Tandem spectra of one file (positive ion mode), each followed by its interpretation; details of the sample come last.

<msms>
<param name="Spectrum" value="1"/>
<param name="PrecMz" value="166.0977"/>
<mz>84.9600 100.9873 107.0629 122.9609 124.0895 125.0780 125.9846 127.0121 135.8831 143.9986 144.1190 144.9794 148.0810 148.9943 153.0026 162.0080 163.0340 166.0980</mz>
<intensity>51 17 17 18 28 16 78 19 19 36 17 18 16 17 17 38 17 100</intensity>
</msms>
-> Best ion formula, uncertain: C8H12N3O+. A better scan would help confirm this. Much of the strong signal is not assigned to this ion. It comes off at 600 s.

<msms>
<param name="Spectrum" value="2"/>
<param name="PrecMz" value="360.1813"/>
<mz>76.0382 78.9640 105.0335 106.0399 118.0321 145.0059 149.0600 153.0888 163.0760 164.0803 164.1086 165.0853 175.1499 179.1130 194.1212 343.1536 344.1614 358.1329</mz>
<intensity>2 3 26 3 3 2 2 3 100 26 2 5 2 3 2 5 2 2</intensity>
<annotation>"" "" "C7H5O+" "" "" "" "" "" "C10H11O2+" "" "" "" "" "" "" "C20H23O5+" "" ""</annotation>
</msms>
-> Ion formula C20H26NO5+; adduct and structure open. A better scan would help confirm this. It comes off at 535 s.

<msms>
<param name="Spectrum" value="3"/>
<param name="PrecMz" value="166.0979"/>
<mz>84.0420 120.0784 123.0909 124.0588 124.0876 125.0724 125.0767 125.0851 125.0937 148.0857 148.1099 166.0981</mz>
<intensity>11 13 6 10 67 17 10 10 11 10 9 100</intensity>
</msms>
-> Best ion formula, uncertain: C8H12N3O+. A better scan would help confirm this. It comes off at 528 s.

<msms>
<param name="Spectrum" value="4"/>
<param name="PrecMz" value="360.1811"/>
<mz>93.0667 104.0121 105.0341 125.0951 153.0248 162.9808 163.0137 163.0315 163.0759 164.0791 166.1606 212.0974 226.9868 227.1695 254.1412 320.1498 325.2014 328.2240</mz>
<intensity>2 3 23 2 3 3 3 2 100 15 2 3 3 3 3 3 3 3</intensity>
<annotation>"" "" "C7H5O+" "" "" "" "" "" "C10H11O2+" "" "" "" "" "" "" "" "" ""</annotation>
</msms>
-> Best ion formula, uncertain: C20H26NO5+. A better scan would help confirm this. It comes off at 570 s.

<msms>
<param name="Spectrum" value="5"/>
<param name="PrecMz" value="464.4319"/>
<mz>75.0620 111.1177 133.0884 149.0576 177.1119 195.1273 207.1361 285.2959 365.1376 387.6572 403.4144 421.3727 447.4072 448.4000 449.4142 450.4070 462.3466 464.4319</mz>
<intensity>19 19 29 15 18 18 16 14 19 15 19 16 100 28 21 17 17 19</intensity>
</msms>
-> Best ion formula, uncertain: C26H58NO5+. Much of the strong signal is not assigned to this ion. It comes off at 524 s.

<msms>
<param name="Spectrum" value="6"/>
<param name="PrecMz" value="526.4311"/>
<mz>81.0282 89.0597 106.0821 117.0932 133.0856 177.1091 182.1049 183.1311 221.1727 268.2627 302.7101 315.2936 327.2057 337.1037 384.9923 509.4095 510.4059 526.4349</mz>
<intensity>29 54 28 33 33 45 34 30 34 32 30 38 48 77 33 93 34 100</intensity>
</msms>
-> Best ion formula, uncertain: C27H60NO8+. This spectrum alone may not be enough to confirm it. It comes off at 535 s.

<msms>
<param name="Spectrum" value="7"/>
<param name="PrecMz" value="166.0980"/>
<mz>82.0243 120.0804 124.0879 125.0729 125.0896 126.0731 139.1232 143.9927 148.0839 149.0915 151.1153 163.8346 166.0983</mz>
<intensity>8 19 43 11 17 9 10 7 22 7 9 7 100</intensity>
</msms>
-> Ion formula C8H12N3O+; adduct and structure open. A better scan would help confirm this. It comes off at 525 s.

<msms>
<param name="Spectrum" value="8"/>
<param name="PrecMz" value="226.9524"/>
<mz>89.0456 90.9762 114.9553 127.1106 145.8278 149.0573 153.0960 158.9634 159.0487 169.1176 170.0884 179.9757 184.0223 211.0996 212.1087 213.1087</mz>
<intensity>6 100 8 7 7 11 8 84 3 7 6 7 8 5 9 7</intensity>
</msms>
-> Reads as salt cluster ion (C3HO4F3Na3+). It comes off at 596 s.

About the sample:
Sample origin: Homo sapiens
Acquired on: maXis
Preparation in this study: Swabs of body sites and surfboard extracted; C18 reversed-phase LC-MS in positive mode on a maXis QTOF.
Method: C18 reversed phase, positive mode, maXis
Material: skin swab: Foot
Data set: Surferbiome Ireland
Accession: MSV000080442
